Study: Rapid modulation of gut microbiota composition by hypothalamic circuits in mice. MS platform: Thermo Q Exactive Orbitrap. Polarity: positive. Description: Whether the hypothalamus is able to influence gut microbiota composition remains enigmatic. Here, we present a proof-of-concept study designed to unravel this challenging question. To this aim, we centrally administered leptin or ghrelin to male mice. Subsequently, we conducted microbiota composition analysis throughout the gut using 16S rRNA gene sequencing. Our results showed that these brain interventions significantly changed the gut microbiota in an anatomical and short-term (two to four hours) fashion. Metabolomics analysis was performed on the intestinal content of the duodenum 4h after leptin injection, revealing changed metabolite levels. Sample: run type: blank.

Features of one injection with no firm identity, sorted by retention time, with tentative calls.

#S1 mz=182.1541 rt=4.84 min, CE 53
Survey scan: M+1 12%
58.066 999 C3H8N+
59.069 365
70.095 96
72.922 102
72.937 197
113.964 207
ID: C11H20NO+; most likely C11H19NO as [M+H]+. No structure assigned. Estimated probability 0.72.

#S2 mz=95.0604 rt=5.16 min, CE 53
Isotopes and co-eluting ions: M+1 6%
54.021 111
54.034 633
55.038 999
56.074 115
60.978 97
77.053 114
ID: Ion formula probably C5H7N2+. Much of the strong signal is not assigned to this ion.

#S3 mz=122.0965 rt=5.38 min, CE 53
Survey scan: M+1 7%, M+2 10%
80.061 460
82.065 459 C5H8N+ (C3H4 lost)
94.065 640 C6H8N+ (C2H4 lost)
106.065 569 C7H8N+ (CH4 lost)
107.086 999
108.080 806 C7H10N+ (CH2 lost)
ID: The ion is C8H12N+. Estimated probability 0.99.
Structure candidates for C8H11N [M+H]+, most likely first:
- 0.25 5-Ethyl-2-methylpyridine, CCc1ccc(C)nc1
- 0.75 other

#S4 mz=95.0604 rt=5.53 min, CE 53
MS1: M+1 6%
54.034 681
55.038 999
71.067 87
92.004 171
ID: The ion is C5H7N2+. Much of the strong signal is not assigned to this ion.

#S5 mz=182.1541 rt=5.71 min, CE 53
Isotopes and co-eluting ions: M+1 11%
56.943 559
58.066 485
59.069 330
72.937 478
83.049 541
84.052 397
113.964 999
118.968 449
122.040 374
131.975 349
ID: The ion is C11H20NO+. A better scan would help confirm this. Much of the strong signal is not assigned to this ion.

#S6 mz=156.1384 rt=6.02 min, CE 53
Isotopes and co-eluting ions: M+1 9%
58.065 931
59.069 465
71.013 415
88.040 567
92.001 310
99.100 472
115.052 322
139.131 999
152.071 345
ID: The ion is C9H18NO+. A better scan would help confirm this. Much of the strong signal is not assigned to this ion.

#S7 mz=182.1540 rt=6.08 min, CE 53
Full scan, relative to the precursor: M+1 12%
56.943 200
58.066 999 C3H8N+
59.069 328
59.071 63
59.931 77
72.937 175
82.073 90
83.049 66 C5H7O+ (C6H13N lost)
92.002 80
113.964 185
ID: C11H20NO+; most likely C11H19NO as [M+H]+. No structure assigned. Estimated probability 0.71.

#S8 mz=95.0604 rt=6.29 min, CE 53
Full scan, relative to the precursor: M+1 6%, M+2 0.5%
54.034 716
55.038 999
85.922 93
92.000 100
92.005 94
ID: The ion is C5H7N2+. Much of the strong signal is not assigned to this ion.

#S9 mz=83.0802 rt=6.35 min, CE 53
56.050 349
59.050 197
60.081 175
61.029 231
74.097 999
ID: Unassigned. The spectrum may be mixed.

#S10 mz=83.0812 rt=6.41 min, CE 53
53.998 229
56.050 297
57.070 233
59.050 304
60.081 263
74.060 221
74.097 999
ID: No confident match or formula. The spectrum may be mixed.

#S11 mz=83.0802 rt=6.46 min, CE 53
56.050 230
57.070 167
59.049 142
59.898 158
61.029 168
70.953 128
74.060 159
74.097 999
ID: No annotation. The spectrum may be mixed.

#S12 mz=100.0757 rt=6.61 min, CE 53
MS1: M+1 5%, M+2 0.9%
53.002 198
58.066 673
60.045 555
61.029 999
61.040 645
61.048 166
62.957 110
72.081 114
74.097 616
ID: Ion formula probably C5H10NO+. Much of the strong signal is not assigned to this ion.

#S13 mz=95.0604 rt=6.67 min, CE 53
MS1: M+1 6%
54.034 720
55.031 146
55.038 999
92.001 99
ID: The ion is C5H7N2+. Much of the strong signal is not assigned to this ion.

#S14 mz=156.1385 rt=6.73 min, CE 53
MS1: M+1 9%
58.066 999 C3H8N+ (C6H10O lost)
59.069 597
60.072 123
69.921 59
92.001 135
111.847 70
148.824 69
ID: C9H18NO+; most likely C9H19NO2 as [M+H-H2O]+. No structure assigned. Another ion of the same compound would help confirm this. Estimated probability 0.70.

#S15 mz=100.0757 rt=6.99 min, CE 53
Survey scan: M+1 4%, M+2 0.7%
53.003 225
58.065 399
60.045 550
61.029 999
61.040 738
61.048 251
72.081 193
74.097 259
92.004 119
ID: Ion formula probably C5H10NO+. Much of the strong signal is not assigned to this ion.

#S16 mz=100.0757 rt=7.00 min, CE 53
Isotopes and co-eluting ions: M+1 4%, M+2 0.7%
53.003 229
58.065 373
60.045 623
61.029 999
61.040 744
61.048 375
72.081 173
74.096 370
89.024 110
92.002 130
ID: Ion formula probably C5H10NO+. Much of the strong signal is not assigned to this ion.

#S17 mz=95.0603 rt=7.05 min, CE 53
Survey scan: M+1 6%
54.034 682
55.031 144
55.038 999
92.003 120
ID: The ion is C5H7N2+. Much of the strong signal is not assigned to this ion.

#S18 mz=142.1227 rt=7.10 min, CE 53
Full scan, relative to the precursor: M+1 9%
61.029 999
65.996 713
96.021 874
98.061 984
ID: Ion formula probably C8H16NO+. Much of the strong signal is not assigned to this ion.

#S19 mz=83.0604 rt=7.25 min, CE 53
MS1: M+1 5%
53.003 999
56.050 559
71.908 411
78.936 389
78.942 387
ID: The ion is C4H7N2+. A better scan would help confirm this. Much of the strong signal is not assigned to this ion.

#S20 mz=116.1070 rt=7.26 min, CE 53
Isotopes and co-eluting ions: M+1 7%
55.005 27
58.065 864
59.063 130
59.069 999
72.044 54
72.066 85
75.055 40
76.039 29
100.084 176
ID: The ion is C6H14NO+. Much of the strong signal is not assigned to this ion.

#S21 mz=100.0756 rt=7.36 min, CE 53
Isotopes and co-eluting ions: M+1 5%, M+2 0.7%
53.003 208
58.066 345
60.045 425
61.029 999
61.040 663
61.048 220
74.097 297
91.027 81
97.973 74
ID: Ion formula probably C5H10NO+. Much of the strong signal is not assigned to this ion.

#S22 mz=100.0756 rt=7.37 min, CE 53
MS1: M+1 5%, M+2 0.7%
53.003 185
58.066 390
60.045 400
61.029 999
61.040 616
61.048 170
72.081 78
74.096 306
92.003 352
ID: Ion formula probably C5H10NO+. Much of the strong signal is not assigned to this ion.

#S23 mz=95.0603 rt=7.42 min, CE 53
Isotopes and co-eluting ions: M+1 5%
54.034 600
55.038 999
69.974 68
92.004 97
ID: The ion is C5H7N2+. Much of the strong signal is not assigned to this ion.

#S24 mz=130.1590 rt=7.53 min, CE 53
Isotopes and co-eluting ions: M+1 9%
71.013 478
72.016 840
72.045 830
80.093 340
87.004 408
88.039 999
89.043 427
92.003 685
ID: Ion formula probably C8H20N+. Much of the strong signal is not assigned to this ion.

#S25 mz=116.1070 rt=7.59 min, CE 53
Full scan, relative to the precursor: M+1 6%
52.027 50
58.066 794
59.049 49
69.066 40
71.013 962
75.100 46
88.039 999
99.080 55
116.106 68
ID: No confident match or formula.

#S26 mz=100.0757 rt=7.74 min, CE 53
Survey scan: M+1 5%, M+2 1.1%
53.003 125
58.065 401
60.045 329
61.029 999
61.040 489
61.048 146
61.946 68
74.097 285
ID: Ion formula probably C5H10NO+. Much of the strong signal is not assigned to this ion.

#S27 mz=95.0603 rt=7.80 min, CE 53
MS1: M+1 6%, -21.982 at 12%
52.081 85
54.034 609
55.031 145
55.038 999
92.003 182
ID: The ion is C5H7N2+. Much of the strong signal is not assigned to this ion.

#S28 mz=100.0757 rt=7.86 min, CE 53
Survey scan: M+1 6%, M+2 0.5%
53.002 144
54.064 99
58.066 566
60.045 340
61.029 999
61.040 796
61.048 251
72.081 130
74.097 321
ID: Ion formula probably C5H10NO+. Much of the strong signal is not assigned to this ion.

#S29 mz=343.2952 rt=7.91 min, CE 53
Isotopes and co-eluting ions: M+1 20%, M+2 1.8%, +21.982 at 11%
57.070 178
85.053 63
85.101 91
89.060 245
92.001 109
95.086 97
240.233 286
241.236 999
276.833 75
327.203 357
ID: Ion formula probably C19H39N2O3+. Much of the strong signal is not assigned to this ion.

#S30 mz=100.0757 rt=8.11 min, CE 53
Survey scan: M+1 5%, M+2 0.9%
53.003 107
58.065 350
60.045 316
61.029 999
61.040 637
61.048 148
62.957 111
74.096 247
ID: Ion formula probably C5H10NO+. Much of the strong signal is not assigned to this ion.
